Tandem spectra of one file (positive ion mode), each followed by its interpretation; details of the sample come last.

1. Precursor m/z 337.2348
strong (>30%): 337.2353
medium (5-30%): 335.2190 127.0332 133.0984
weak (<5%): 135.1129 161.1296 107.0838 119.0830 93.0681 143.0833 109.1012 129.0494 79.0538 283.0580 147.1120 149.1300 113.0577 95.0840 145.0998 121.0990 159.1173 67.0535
Composition C20H33O4+; not identified further. Retention time: 5.0 min.

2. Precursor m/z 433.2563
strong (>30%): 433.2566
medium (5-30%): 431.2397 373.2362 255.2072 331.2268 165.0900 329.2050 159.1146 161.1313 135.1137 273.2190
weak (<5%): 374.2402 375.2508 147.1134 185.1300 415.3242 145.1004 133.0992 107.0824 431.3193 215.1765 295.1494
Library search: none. No confident formula. Low-mass fragments fit 161.1313 C12H17+, 145.1004 C11H13+. Retention time: 5.4 min.

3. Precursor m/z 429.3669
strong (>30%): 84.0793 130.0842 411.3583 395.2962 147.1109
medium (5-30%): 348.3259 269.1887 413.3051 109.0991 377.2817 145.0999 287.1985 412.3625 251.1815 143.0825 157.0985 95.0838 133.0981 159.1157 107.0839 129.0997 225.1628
[M+H]+ of C24H48N2O4; a weak lead is 6-amino-2-(12-hydroxyoctadecanoylamino)hexanoic acid, CCCCCCC(O)CCCCCCCCCCC(=O)NC(CCCCN)C(=O)O or something close to it. Estimated probability 0.51. Retention time: 4.9 min.
Assigned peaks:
  84.0793 C5H10N+
  95.0838 C7H11+
  107.0839 C8H11+
  109.0991 C8H13+
  129.0997 C6H13N2O+
  130.0842 C6H12NO2+
  145.0999 C11H13+
  147.1109 C6H15N2O2+
  157.0985 C12H13+
  159.1157 C12H15+
  225.1628 C17H21+
Chance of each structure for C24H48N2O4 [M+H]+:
  6-amino-2-(12-hydroxyoctadecanoylamino)hexanoic acid, CCCCCCC(O)CCCCCCCCCCC(=O)NC(CCCCN)C(=O)O: 0.28
  CCCCCCCCCCCCCCCC(O)CC(=O)NC(CCCCN)C(=O)O (in silico): 0.05
  not listed: 0.67

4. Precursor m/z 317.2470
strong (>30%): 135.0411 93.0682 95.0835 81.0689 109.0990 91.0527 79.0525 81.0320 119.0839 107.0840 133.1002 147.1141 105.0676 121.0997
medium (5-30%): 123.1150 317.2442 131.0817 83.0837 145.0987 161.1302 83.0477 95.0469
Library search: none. No confident formula. Low-mass fragments fit 133.1002 C10H13+, 121.0997 C9H13+, 83.0837 C6H11+, 81.0689 C6H9+. Retention time: 5.3 min.

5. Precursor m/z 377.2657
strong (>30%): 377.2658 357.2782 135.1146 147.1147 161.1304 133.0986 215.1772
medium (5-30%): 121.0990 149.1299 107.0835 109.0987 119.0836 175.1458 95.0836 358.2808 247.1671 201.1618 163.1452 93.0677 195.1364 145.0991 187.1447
Ion formula probably C23H37O4+. Estimated probability 0.79. Retention time: 5.2 min.
Assigned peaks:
  93.0677 C7H9+
  95.0836 C7H11+
  107.0835 C8H11+
  109.0987 C8H13+
  119.0836 C9H11+
  121.0990 C9H13+
  133.0986 C10H13+
  135.1146 C10H15+
  145.0991 C11H13+
  147.1147 C11H15+
  149.1299 C11H17+
  161.1304 C12H17+
  163.1452 C12H19+
  175.1458 C13H19+
  187.1447 C14H19+
  195.1364 C12H19O2+
  201.1618 C15H21+
  215.1772 C16H23+
  247.1671 C16H23O2+
  377.2658 precursor

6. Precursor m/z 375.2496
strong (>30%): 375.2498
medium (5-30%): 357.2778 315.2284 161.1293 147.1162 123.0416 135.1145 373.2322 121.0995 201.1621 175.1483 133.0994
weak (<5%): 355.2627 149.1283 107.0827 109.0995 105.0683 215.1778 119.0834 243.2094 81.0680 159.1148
Ion formula probably C23H35O4+. Estimated probability 0.78. Retention time: 5.4 min.
Assigned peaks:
  81.0680 C6H9+
  105.0683 C8H9+
  109.0995 C8H13+
  119.0834 C9H11+
  121.0995 C9H13+
  123.0416 C7H7O2+
  133.0994 C10H13+
  135.1145 C10H15+
  147.1162 C11H15+
  159.1148 C12H15+
  201.1621 C15H21+
  215.1778 C16H23+
  243.2094 C18H27+
  315.2284 C21H31O2+
  375.2498 precursor

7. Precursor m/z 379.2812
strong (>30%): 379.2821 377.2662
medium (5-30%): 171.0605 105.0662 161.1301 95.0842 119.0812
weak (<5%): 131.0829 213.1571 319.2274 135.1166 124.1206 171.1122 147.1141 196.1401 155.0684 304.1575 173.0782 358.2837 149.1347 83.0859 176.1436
Composition C23H39O4+; not identified further. A better scan would help confirm this. Retention time: 5.1 min.

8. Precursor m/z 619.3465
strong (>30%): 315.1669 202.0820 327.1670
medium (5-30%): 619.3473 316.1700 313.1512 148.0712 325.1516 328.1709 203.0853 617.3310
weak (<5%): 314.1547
[M+Na]+ of C33H48N4O6, probably Stercobilinogen, CCC1C(=O)NC(Cc2[nH]c(Cc3[nH]c(CC4NC(=O)C(C)C4CC)c(C)c3CCC(=O)O)c(CCC(=O)O)c2C)C1C. Estimated probability 0.76. Retention time: 4.6 min.
Assigned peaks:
  202.0820 C10H13NNaO2+
  619.3473 precursor
Chance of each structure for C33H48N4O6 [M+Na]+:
  Stercobilinogen, CCC1C(=O)NC(Cc2[nH]c(Cc3[nH]c(CC4NC(=O)C(C)C4CC)c(C)c3CCC(=O)O)c(CCC(=O)O)c2C)C1C: 0.76
  not listed: 0.24

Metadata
Organism: Homo sapiens
Acquired on: maXis
Method: positive polarity, maXis Q-TOF
Material: homogenized human fecal material
Data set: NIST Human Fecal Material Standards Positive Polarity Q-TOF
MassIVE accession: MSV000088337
